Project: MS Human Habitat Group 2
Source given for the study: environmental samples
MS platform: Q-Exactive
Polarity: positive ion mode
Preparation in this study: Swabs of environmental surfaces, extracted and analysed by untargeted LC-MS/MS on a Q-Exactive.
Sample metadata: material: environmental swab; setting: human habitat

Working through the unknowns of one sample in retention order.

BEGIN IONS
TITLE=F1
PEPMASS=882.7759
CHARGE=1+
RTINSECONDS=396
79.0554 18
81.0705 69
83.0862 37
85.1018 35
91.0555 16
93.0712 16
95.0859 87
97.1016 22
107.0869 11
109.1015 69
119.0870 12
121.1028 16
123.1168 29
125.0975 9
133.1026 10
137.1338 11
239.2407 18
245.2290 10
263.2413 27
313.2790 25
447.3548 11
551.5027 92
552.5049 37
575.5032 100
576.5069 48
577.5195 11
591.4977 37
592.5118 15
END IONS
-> By mass alone: 123.1168 C9H15+, 109.1015 C8H13+, 97.1016 C7H13+, 95.0859 C7H11+, 85.1018 C6H13+, 83.0862 C6H11+, 81.0705 C6H9+. No confident formula. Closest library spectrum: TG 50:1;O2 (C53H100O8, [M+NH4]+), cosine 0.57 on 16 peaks; too weak to name it.

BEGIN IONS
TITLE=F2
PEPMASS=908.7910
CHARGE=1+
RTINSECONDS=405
79.0548 17 C6H7+
81.0704 71 C6H9+
83.0861 39 C6H11+
85.1017 18 C6H13+
91.0547 11 C7H7+
93.0703 24 C7H9+
95.0859 84 C7H11+
97.1016 28 C7H13+
107.0859 16 C8H11+
109.1015 59 C8H13+
111.1172 9 C8H15+
121.1014 30
123.1169 20 C9H15+
135.1169 21 C10H15+
139.1115 10 C9H15O+
149.1324 10 C11H17+
245.2260 13 C18H29+
263.2369 17 C18H31O+
265.2519 11 C18H33O+
313.2733 15 C19H37O3+
575.5031 39 C37H67O4+
576.5060 15
577.5186 100 C37H69O4+
578.5219 40
591.4961 16 C37H67O5+
601.5186 60
602.5216 28
617.5139 17
END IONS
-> Tentative composition C55H106NO8+.

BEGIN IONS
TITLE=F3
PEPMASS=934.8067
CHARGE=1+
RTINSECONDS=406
79.0548 20 C6H7+
81.0705 73 C6H9+
83.0861 40 C6H11+
91.0546 10 C7H7+
93.0703 25 C7H9+
95.0860 74 C7H11+
97.1016 29 C7H13+
107.0859 19 C8H11+
109.1015 51 C8H13+
111.1171 12 C8H15+
119.0859 11 C9H11+
121.1014 35
123.1170 18 C9H15+
135.1169 29 C10H15+
139.1119 9 C9H15O+
149.1326 12 C11H17+
245.2263 9 C18H29+
247.2421 8 C18H31+
263.2363 12 C18H31O+
265.2522 20 C18H33O+
339.2890 19 C21H39O3+
601.5187 100 C39H69O4+
602.5216 49
603.5341 92 C39H71O4+
604.5380 42
617.5137 36 C39H69O5+
618.5180 18
883.7792 9
END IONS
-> Likely formula C57H104O8 ([M+NH4]+, ion C57H108NO8+).

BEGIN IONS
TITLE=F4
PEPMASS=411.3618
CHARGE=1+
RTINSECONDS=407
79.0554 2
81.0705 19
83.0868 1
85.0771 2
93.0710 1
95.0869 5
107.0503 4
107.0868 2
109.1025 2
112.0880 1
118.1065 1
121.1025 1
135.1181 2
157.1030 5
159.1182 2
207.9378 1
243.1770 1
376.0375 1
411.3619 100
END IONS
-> Composition C29H47O+; not identified further. A better scan would help confirm this.

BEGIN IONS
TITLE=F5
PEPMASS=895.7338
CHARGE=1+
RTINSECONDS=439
79.0553 3
81.0712 10
83.0866 3
87.0451 4 C4H7O2+
91.9233 2
93.0713 2
95.0870 12
97.1024 2
99.0819 3
107.0864 2 C8H11+
109.1020 4 C8H13+
115.0767 13
117.0924 12
121.1025 4
135.1183 3
175.1349 3
203.2205 2
215.7531 2
319.2239 42 C18H32NaO3+
320.2329 9
361.2719 2 C21H38NaO3+
599.5021 14
613.4904 12
614.4902 7
639.4973 19 C39H68NaO5+
640.5114 4
799.2781 2
895.7358 100 C55H100NaO7+ precursor
END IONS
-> Tentative composition C55H100NaO7+. This ion alone may not settle the call.

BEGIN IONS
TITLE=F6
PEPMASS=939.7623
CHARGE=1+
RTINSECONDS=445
81.0705 20 C6H9+
83.0862 13 C6H11+
95.0860 22 C7H11+
109.1014 14 C8H13+
117.0912 14 C6H13O2+
121.1012 13
181.0470 17 C7H10NaO4+
207.0989 14 C10H16NaO3+
403.2813 20 C23H40NaO4+
475.3021 26 C26H44NaO6+
487.3749 23 C29H52NaO4+
527.3705 18 C31H52NaO5+
531.3663 16
625.5184 19
657.5043 14 C39H70NaO6+
684.5286 33 C41H73NaO6+•
685.5338 16
697.5363 13 C42H74NaO6+
767.6147 37 C47H84NaO6+
768.6199 41
785.6260 31
786.6287 20
797.6262 18 C48H86NaO7+
809.6255 95 C49H86NaO7+
810.6282 57
921.7524 27 C57H102NaO7+ (loss of H2O)
922.7548 22
939.7613 100 C57H104NaO8+ precursor
END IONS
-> Tentative composition C57H104NaO8+.

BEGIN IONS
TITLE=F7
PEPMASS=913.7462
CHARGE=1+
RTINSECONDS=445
81.0688 5
95.0841 6
109.0994 6
181.0472 7 C7H10NaO4+
207.0988 13 C10H16NaO3+
319.2240 5 C18H32NaO3+
337.2344 5 C18H34NaO4+
377.2656 6 C21H38NaO4+
449.2847 6
461.3589 5 C27H50NaO4+
501.3542 11 C29H50NaO5+
527.3703 10 C31H52NaO5+
559.3937 4
577.5168 6 C35H70NaO4+
599.4991 11 C37H68NaO4+
600.5043 4
658.5125 9
671.5228 8 C40H72NaO6+
741.6006 11 C45H82NaO6+
742.6047 10
759.6125 5
771.6083 7 C46H84NaO7+
783.6095 100 C47H84NaO7+
784.6130 56
785.6172 11
895.7361 13 C55H100NaO7+ (loss of H2O)
896.7388 9
913.7457 47 C55H102NaO8+ precursor
END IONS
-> Likely formula C55H102O8 ([M+Na]+, ion C55H102NaO8+).

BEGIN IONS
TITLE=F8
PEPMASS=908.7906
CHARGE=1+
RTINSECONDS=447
79.0548 17 C6H7+
81.0705 72 C6H9+
83.0861 41 C6H11+
85.1018 19 C6H13+
93.0703 24 C7H9+
95.0860 83 C7H11+
97.1017 27 C7H13+
107.0858 18 C8H11+
109.1015 65 C8H13+
119.0859 13 C9H11+
121.1014 33
123.1170 20 C9H15+
135.1170 20 C10H15+
137.1324 11 C10H17+
139.1119 15 C9H15O+
149.1325 11 C11H17+
239.2371 11 C16H31O+
245.2257 15 C18H29+
263.2368 25 C18H31O+
313.2732 17 C19H37O3+
575.5032 38 C37H67O4+
576.5069 21
577.5187 100 C37H69O4+
578.5212 44
591.4979 20 C37H67O5+
601.5182 65
602.5232 30
617.5138 17
END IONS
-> Tentative composition C55H106NO8+.

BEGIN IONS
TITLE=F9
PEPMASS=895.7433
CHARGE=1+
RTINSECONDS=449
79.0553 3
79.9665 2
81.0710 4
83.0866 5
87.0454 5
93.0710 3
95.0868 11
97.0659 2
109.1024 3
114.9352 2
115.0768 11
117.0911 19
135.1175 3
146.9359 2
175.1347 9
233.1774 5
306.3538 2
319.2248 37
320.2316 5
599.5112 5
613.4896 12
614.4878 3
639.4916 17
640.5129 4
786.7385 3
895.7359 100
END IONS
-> By mass alone: 135.1175 C10H15+, 117.0911 C6H13O2+. No confident formula. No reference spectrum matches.

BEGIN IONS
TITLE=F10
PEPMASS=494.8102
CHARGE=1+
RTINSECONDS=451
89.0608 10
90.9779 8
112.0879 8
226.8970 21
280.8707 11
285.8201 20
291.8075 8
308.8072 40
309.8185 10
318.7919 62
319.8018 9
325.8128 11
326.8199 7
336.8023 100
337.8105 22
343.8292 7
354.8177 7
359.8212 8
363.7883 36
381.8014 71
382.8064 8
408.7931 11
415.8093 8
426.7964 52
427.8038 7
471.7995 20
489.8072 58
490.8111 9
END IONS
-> Reads as inorganic or metal-containing ion.

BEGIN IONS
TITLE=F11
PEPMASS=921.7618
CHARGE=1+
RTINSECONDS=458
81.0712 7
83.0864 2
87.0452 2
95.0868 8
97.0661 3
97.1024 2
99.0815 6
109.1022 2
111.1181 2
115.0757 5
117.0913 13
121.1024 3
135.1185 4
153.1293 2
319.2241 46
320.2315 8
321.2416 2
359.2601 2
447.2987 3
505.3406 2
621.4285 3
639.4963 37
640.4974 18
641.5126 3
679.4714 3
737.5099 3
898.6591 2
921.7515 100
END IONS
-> By mass alone: 117.0913 C6H13O2+, 115.0757 C6H11O2+. No confident formula. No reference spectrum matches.

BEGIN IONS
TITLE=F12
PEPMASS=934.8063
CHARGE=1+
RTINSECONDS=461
79.0549 20 C6H7+
81.0705 71 C6H9+
83.0861 40 C6H11+
91.0557 11
93.0704 33 C7H9+
95.0860 79 C7H11+
97.1016 32 C7H13+
107.0859 22 C8H11+
109.1016 59 C8H13+
111.1172 14 C8H15+
119.0871 11
121.1014 46
123.1170 21 C9H15+
135.1169 32 C10H15+
139.1119 13 C9H15O+
149.1325 14 C11H17+
245.2301 10
247.2421 9 C18H31+
263.2375 17 C18H31O+
265.2525 19 C18H33O+
339.2883 23 C21H39O3+
601.5184 100 C39H69O4+
602.5222 51
603.5341 87 C39H71O4+
604.5378 44
617.5128 36 C39H69O5+
618.5166 19
884.7762 9
END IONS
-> Likely formula C57H104O8 ([M+NH4]+, ion C57H108NO8+).

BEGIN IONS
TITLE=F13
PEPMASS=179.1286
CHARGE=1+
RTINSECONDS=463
81.0452 7 C4H5N2+ (loss of C5H10N2)
83.0610 7 C4H7N2+ (loss of C5H8N2)
95.0608 27 C5H7N2+ (loss of C4H8N2)
96.0561 10 C4H6N3+ (loss of C5H9N)
97.0765 16 C5H9N2+ (loss of C4H6N2)
98.0718 6 C4H8N3+ (loss of C5H7N)
109.0763 7 C6H9N2+ (loss of C3H6N2)
110.0716 24 C5H8N3+ (loss of C4H7N)
111.0920 10 C6H11N2+ (loss of C3H4N2)
111.9686 6
112.0873 17 C5H10N3+ (loss of C4H5N)
116.9722 20
120.0560 7 C6H6N3+ (loss of C3H9N)
121.0761 6 C7H9N2+ (loss of C2H6N2)
122.0715 13 C6H8N3+ (loss of C3H7N)
136.0869 27 C7H10N3+ (loss of C2H5N)
137.0821 100 C6H9N4+ (loss of C3H6)
137.1062 9
138.0675 6
138.0863 7
138.1024 24 C7H12N3+ (loss of C2H3N)
139.0612 7
139.0977 11 C6H11N4+ (loss of C3H4)
139.9881 7
161.0818 8
162.1025 12 C9H12N3+ (loss of NH3)
163.0968 6
179.1289 34 C9H15N4+ precursor
END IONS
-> Composition C9H15N4+; not identified further. A better scan would help confirm this.

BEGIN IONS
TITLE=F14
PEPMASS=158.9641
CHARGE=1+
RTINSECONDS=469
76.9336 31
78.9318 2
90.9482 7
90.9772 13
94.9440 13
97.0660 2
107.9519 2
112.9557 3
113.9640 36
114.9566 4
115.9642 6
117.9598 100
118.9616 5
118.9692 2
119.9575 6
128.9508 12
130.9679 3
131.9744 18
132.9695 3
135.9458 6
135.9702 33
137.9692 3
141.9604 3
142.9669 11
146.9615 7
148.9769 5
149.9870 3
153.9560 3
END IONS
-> Reads as inorganic or metal-containing ion.

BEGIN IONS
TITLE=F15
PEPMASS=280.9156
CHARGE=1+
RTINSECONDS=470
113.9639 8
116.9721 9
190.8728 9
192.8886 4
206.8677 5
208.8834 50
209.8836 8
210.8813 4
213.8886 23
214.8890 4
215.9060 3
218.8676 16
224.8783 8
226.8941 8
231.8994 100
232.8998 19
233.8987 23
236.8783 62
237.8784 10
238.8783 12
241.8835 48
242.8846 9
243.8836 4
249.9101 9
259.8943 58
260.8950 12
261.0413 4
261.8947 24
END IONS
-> Reads as inorganic or metal-containing ion.

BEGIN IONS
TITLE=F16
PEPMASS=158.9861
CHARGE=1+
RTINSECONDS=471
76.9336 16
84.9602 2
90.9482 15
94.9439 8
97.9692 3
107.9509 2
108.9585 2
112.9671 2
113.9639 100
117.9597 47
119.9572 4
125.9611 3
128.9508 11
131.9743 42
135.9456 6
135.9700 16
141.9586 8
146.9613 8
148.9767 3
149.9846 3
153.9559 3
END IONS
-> Reads as inorganic or metal-containing ion.

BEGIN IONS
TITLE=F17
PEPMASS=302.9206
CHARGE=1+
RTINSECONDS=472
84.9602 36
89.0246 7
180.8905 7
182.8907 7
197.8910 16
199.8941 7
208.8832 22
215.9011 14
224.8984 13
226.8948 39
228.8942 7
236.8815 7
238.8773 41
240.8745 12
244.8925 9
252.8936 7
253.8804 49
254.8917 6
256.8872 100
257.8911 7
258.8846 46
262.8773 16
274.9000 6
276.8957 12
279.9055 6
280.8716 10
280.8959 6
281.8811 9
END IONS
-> Reads as inorganic or metal-containing ion.

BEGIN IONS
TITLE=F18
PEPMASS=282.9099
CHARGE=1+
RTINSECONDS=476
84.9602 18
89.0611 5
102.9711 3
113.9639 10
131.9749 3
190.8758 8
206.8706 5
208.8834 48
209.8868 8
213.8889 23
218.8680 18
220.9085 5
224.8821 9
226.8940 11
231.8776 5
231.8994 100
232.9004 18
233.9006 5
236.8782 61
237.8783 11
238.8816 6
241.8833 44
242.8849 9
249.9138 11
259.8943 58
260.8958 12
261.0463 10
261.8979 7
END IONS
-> Reads as inorganic or metal-containing ion.

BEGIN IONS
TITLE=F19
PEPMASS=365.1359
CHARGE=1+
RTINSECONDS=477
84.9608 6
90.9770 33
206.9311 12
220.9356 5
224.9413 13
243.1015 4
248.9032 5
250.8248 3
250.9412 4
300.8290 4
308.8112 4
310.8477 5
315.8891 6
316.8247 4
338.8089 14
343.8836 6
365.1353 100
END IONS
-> Tentative composition C20H22NaO5+. This ion alone may not settle the call.
